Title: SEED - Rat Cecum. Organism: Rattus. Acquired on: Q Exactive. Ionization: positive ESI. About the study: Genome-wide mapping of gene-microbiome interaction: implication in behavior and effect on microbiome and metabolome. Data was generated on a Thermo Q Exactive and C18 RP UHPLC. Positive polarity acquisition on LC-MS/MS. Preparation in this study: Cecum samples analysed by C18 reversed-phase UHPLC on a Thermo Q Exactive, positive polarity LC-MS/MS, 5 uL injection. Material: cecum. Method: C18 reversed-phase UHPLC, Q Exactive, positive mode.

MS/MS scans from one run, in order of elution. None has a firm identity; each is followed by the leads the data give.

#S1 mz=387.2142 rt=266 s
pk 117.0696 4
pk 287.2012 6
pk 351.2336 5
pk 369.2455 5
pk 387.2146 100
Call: Ion formula probably C21H32NaO5+.

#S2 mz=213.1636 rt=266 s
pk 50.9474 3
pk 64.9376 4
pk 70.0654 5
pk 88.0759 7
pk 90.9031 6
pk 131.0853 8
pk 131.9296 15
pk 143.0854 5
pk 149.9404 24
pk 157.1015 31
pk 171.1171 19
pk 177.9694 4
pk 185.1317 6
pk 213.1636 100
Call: Precursor loses C2H4 to 185.1317, C3H6 to 171.1171, C4H8 to 157.1015. By mass alone: 171.1171 C13H15+, 157.1015 C12H13+, 143.0854 C11H11+, 131.0853 C10H11+. No confident formula. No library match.

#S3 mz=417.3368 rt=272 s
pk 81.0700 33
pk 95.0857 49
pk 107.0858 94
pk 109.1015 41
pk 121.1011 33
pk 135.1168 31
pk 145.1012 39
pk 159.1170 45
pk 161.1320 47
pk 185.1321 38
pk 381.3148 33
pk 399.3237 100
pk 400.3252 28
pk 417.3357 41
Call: Composition C27H45O3+; not identified further. Estimated probability 0.99.
Structure candidates for C27H44O3 [M+H]+, most likely first: CC1=C(CCC(C)CO)OC2CC3C4CCC5CC(O)CCC5(C)C4CCC3(C)C12, p=21%; Secalciferol, C=C1CCC(O)CC1=CC=C1CCCC2(C)C1CCC2C(C)CCC(O)C(C)(C)O, p=7%; Calcitriol, C=C1C(=CC=C2CCCC3(C)C2CCC3C(C)CCCC(C)(C)O)CC(O)CC1O, p=4%; epoxy-7alpha-hydroxycholesterol, CC(CCC1OC1(C)C)C1CCC2C3C(O)C=C4CC(O)CCC4(C)C3CCC12C, p=4%; CC1CCC2(CC3OC4C5CCC6CC(O)CCC6(C)C5CCC4(C)C3C2C)OC1 (in silico), p=3%; something else, p=61%
Annotated peaks: 417.3357 C27H45O3+ (precursor); 381.3148 C27H41O+ loss of 2 H2O; 185.1321 C14H17+; 161.1320 C12H17+; 159.1170 C12H15+; 145.1012 C11H13+; 135.1168 C10H15+; 121.1011 C9H13+; 109.1015 C8H13+; 107.0858 C8H11+; 95.0857 C7H11+; 81.0700 C6H9+

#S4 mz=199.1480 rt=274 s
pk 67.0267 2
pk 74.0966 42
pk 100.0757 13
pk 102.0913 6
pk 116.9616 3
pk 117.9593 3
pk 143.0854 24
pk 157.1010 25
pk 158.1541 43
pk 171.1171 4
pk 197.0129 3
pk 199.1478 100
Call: Composition C15H19+; not identified further. A better scan would help confirm this.

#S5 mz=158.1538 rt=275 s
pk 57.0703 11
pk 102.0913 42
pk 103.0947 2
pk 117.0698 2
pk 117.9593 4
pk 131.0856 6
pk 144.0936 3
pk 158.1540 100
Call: Likely formula C9H19NO ([M+H]+, ion C9H20NO+). A better scan would help confirm this. Estimated probability 0.93.
Annotated peaks: 158.1540 C9H20NO+ (precursor); 102.0913 C5H12NO+ loss of C4H8; 57.0703 C4H9+

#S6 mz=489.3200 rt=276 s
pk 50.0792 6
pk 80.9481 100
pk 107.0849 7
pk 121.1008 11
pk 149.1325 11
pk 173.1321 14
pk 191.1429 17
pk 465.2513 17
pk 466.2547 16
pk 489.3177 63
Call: By mass alone: 173.1321 C13H17+, 149.1325 C11H17+, 121.1008 C9H13+, 107.0849 C8H11+. No confident formula. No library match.

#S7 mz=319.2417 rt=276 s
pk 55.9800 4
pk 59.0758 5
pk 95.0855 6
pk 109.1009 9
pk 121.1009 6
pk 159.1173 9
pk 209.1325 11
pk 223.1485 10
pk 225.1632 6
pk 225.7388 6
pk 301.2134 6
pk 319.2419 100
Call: Ion formula probably C24H31+. A better scan would help confirm this. Estimated probability 0.74.
Annotated peaks: 319.2419 C24H31+ (precursor); 225.1632 C17H21+ loss of C7H10; 223.1485 C17H19+ loss of C7H12; 209.1325 C16H17+; 159.1173 C12H15+; 121.1009 C9H13+; 109.1009 C8H13+; 95.0855 C7H11+

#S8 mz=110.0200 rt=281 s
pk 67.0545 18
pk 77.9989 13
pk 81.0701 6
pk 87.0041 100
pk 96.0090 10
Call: No confident formula. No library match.

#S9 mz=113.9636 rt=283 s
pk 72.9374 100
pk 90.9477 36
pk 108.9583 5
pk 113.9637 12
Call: Probably not a sample metabolite as such: iron adduct ion, FeC2H4NO+. Estimated probability 0.97.

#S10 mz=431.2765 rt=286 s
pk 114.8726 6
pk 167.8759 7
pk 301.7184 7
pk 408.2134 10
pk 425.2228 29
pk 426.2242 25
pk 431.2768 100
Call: Composition C24H40NaO5+; not identified further. A better scan would help confirm this.

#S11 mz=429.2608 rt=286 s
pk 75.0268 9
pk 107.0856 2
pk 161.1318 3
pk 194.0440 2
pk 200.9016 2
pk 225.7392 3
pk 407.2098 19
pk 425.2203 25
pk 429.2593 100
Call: Ion formula probably C24H38NaO5+. A better scan would help confirm this.

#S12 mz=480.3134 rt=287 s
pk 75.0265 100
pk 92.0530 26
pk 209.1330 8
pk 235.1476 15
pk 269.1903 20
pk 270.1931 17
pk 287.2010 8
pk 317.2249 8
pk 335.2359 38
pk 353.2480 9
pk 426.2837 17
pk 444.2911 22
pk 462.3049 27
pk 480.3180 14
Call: [M+H]+ of C27H45NO4S; best candidate, uncertain: CSCCNC(=O)CCC(C)C1CCC2C3C(=O)CC4CC(O)CCC4(C)C3CC(O)C12C. Likely class: Steroids and steroid derivatives. Estimated probability 0.55.
Structure candidates for C27H45NO4S [M+H]+, most likely first: CSCCNC(=O)CCC(C)C1CCC2C3C(=O)CC4CC(O)CCC4(C)C3CC(O)C12C, p=55%; something else, p=45%
Annotated peaks: 480.3180 C27H46NO4S+ (precursor); 462.3049 C27H44NO3S+ loss of H2O; 426.2837 C27H40NOS+ loss of 3 H2O; 353.2480 C24H33O2+; 335.2359 C24H31O+; 287.2010 C19H27O2+; 269.1903 C19H25O+; 235.1476 C18H19+; 209.1330 C16H17+; 92.0530 C3H10NS+; 75.0265 C3H7S+

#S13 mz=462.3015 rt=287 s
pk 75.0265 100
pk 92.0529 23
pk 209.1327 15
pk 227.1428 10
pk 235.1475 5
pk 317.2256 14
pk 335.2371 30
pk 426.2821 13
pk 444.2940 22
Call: [M+H-H2O]+ of C27H45NO4S; best candidate, uncertain: CSCCNC(=O)CCC(C)C1CCC2C3C(=O)CC4CC(O)CCC4(C)C3CC(O)C12C. Estimated probability 0.58.
Structure candidates for C27H45NO4S [M+H-H2O]+, most likely first: CSCCNC(=O)CCC(C)C1CCC2C3C(=O)CC4CC(O)CCC4(C)C3CC(O)C12C, p=58%; something else, p=42%
Annotated peaks: 444.2940 C27H42NO2S+ loss of H2O; 426.2821 C27H40NOS+ loss of 2 H2O; 335.2371 C24H31O+; 317.2256 C24H29+; 235.1475 C18H19+; 227.1428 C16H19O+; 209.1327 C16H17+; 92.0529 C3H10NS+; 75.0265 C3H7S+

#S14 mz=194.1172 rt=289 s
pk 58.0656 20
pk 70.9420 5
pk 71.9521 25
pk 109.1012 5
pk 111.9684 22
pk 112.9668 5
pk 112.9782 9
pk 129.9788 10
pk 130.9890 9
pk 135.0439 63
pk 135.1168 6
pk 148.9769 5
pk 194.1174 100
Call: Likely formula C11H16NO2 ([M]+, ion C11H16NO2+). Estimated probability 0.80.
Structure candidates for C11H16NO2 [M]+, most likely first: (4-carboxyphenyl)methyl-trimethylazanium, C[N+](C)(C)Cc1ccc(C(=O)O)cc1, p=48%; (3-carboxyphenyl)methyl-trimethylazanium, C[N+](C)(C)Cc1cccc(C(=O)O)c1, p=3%; something else, p=49%
Annotated peaks: 194.1174 C11H16NO2+ (precursor); 135.1168 C10H15+ loss of CHNO2; 135.0439 C8H7O2+ loss of C3H9N; 109.1012 C8H13+ loss of C3H3NO2; 58.0656 C3H8N+

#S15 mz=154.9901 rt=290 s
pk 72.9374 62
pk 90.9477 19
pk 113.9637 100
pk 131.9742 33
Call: Reads as inorganic or metal-containing ion. Estimated probability 0.80.

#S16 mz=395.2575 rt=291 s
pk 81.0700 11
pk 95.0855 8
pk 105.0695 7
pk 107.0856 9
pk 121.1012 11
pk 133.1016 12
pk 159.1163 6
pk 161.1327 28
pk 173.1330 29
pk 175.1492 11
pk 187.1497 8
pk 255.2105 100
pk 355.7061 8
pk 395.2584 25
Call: Ion formula probably C26H35O3+. Another ion of the same compound would help confirm this. Estimated probability 0.90.
Annotated peaks: 395.2584 C26H35O3+ (precursor); 255.2105 C19H27+; 173.1330 C13H17+; 161.1327 C12H17+; 159.1163 C12H15+; 133.1016 C10H13+; 121.1012 C9H13+; 107.0856 C8H11+; 105.0695 C8H9+; 95.0855 C7H11+; 81.0700 C6H9+

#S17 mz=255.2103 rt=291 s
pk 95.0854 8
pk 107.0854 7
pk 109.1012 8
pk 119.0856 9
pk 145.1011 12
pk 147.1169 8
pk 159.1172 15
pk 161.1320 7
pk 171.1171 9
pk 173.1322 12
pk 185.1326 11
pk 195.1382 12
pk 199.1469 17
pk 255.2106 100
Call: Composition C19H27+; not identified further. Estimated probability 0.96.
Annotated peaks: 255.2106 C19H27+ (precursor); 185.1326 C14H17+ loss of C5H10; 173.1322 C13H17+ loss of C6H10; 171.1171 C13H15+ loss of C6H12; 161.1320 C12H17+ loss of C7H10; 159.1172 C12H15+ loss of C7H12; 147.1169 C11H15+; 145.1011 C11H13+; 119.0856 C9H11+; 109.1012 C8H13+; 107.0854 C8H11+; 95.0854 C7H11+

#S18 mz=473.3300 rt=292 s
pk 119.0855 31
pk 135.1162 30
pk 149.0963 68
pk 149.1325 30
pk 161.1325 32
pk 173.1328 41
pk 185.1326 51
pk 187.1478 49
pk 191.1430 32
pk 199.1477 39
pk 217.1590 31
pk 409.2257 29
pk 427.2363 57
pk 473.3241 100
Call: By mass alone: 173.1328 C13H17+, 161.1325 C12H17+, 149.1325 C11H17+, 149.0963 C10H13O+, 135.1162 C10H15+, 119.0855 C9H11+. No confident formula. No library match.

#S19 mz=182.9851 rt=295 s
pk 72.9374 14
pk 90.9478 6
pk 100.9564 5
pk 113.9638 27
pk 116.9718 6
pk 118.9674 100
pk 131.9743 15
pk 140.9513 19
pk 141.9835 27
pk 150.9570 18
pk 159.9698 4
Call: Reads as inorganic or metal-containing ion. Estimated probability 0.80.

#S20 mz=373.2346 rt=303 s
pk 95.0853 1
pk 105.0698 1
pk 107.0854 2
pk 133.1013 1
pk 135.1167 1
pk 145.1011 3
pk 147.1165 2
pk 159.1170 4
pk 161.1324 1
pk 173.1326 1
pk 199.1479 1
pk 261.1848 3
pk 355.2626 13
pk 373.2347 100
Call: Ion formula probably C21H34NaO4+. Estimated probability 0.50.
Annotated peaks: 373.2347 C21H34NaO4+ (precursor); 261.1848 C17H25O2+; 199.1479 C15H19+; 173.1326 C13H17+; 161.1324 C12H17+; 159.1170 C12H15+; 147.1165 C11H15+; 145.1011 C11H13+; 135.1167 C10H15+; 133.1013 C10H13+; 107.0854 C8H11+; 105.0698 C8H9+; 95.0853 C7H11+

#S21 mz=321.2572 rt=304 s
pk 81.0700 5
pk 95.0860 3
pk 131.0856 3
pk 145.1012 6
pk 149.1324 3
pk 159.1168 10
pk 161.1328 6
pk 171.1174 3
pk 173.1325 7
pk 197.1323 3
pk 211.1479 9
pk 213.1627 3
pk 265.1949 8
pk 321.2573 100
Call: Ion formula probably C24H33+. A better scan would help confirm this. Estimated probability 0.74.
Annotated peaks: 321.2573 C24H33+ (precursor); 265.1949 C20H25+ loss of C4H8; 211.1479 C16H19+; 197.1323 C15H17+; 173.1325 C13H17+; 171.1174 C13H15+; 161.1328 C12H17+; 159.1168 C12H15+; 149.1324 C11H17+; 145.1012 C11H13+; 131.0856 C10H11+; 95.0860 C7H11+; 81.0700 C6H9+

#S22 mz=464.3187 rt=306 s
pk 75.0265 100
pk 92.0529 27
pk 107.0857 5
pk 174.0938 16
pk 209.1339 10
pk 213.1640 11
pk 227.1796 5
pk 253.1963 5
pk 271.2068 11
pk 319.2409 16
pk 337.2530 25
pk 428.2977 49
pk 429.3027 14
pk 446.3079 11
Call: [M+H-H2O]+ of C27H47NO4S; best candidate, uncertain: CSCCNC(=O)CCC(C)C1CCC2C3C(O)CC4CC(O)CCC4(C)C3CC(O)C12C. A better scan would help confirm this. Estimated probability 0.52.
Structure candidates for C27H47NO4S [M+H-H2O]+, most likely first: CSCCNC(=O)CCC(C)C1CCC2C3C(O)CC4CC(O)CCC4(C)C3CC(O)C12C, p=52%; CSCCNC(=O)CCC(C)C1CCC2C3C(O)C(O)C4CC(O)CCC4(C)C3CCC12C, p=7%; something else, p=41%
Annotated peaks: 446.3079 C27H44NO2S+ loss of H2O; 428.2977 C27H42NOS+ loss of 2 H2O; 337.2530 C24H33O+; 319.2409 C24H31+; 227.1796 C17H23+; 213.1640 C16H21+; 174.0938 C8H16NOS+; 107.0857 C8H11+; 92.0529 C3H10NS+; 75.0265 C3H7S+

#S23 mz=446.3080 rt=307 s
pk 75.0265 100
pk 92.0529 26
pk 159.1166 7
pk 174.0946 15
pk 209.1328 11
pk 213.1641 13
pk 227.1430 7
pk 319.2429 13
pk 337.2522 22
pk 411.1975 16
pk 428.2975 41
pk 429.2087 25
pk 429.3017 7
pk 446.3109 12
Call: [M+H-2H2O]+ of C27H47NO4S; best candidate, uncertain: CSCCNC(=O)CCC(C)C1CCC2C3C(O)CC4CC(O)CCC4(C)C3CC(O)C12C. Estimated probability 0.67.
Structure candidates for C27H47NO4S [M+H-2H2O]+, most likely first: CSCCNC(=O)CCC(C)C1CCC2C3C(O)CC4CC(O)CCC4(C)C3CC(O)C12C, p=67%; something else, p=33%
Annotated peaks: 446.3109 C27H44NO2S+ (precursor); 428.2975 C27H42NOS+ loss of H2O; 337.2522 C24H33O+; 319.2429 C24H31+; 227.1430 C16H19O+; 213.1641 C16H21+; 209.1328 C16H17+; 174.0946 C8H16NOS+; 159.1166 C12H15+; 92.0529 C3H10NS+; 75.0265 C3H7S+

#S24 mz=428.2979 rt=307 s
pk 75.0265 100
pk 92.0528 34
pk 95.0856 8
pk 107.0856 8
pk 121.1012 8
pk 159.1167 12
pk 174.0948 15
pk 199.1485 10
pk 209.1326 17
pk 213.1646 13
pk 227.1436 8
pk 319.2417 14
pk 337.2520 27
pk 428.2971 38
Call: Ion formula probably C27H42NOS+. Estimated probability 0.51.
Structure candidates for C27H45NO3S [M+H-2H2O]+, most likely first: CSCCNC(=O)CCC(C)C1CCC2C3C=CC4CC(O)CCC4(C)C3CC(O)C12C (in silico), p=19%; something else, p=81%
Annotated peaks: 428.2971 C27H42NOS+ (precursor); 337.2520 C24H33O+ loss of C3H9NS; 319.2417 C24H31+; 227.1436 C16H19O+; 213.1646 C16H21+; 209.1326 C16H17+; 199.1485 C15H19+; 174.0948 C8H16NOS+; 159.1167 C12H15+; 121.1012 C9H13+; 107.0856 C8H11+; 95.0856 C7H11+; 92.0528 C3H10NS+; 75.0265 C3H7S+

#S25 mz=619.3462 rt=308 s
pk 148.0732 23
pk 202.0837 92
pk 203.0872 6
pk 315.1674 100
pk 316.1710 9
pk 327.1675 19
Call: Likely Stercobilinogen, CCC1C(=O)NC(Cc2[nH]c(Cc3[nH]c(CC4NC(=O)C(C)C4CC)c(C)c3CCC(=O)O)c(CCC(=O)O)c2C)C1C (C33H48N4O6, [M+Na]+). Estimated probability 0.77.
Structure candidates for C33H48N4O6 [M+Na]+, most likely first: Stercobilinogen, CCC1C(=O)NC(Cc2[nH]c(Cc3[nH]c(CC4NC(=O)C(C)C4CC)c(C)c3CCC(=O)O)c(CCC(=O)O)c2C)C1C, p=77%; something else, p=23%
Annotated peaks: 202.0837 C10H13NNaO2+; 148.0732 C7H11NNaO+

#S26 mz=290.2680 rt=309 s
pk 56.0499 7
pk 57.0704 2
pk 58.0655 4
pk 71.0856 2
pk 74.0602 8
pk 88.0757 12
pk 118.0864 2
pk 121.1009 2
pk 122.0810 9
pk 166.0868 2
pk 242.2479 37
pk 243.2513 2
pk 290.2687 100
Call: Likely formula C16H35NO3 ([M+H]+, ion C16H36NO3+). Estimated probability 0.89.
Structure candidates for C16H35NO3 [M+H]+, most likely first: N,N-bis(2-hydroxyethyl)dodecan-1-amine oxide, CCCCCCCCCCCC[N+]([O-])(CCO)CCO, p=49%; something else, p=51%
Annotated peaks: 290.2687 C16H36NO3+ (precursor); 242.2479 C15H32NO+ loss of CH4O2; 122.0810 C4H12NO3+; 121.1009 C9H13+; 118.0864 C5H12NO2+; 88.0757 C4H10NO+; 74.0602 C3H8NO+; 71.0856 C5H11+; 58.0655 C3H8N+; 57.0704 C4H9+; 56.0499 C3H6N+

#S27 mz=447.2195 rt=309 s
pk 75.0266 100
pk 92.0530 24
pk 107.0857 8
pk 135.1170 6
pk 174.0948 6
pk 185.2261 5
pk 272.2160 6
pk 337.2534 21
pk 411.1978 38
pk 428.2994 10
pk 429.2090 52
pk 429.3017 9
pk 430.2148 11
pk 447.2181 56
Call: Precursor loses H2O to 429.2090, 2 H2O to 411.1978. By mass alone: 135.1170 C10H15+, 107.0857 C8H11+. Candidate ion formulas, none certain: C25H35O5S+ 0.48. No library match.

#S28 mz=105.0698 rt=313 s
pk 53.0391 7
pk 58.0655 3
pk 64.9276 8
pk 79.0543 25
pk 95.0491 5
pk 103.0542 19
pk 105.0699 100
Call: Composition C8H9+; not identified further.

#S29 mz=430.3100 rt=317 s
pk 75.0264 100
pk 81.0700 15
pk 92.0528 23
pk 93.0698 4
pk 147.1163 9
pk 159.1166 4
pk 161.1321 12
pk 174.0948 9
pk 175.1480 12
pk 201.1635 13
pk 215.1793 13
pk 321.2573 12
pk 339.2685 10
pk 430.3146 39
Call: By mass alone: 161.1321 C12H17+, 147.1163 C11H15+, 81.0700 C6H9+. Candidate ion formulas, none certain: C25H45NNaOS+ 0.10. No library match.
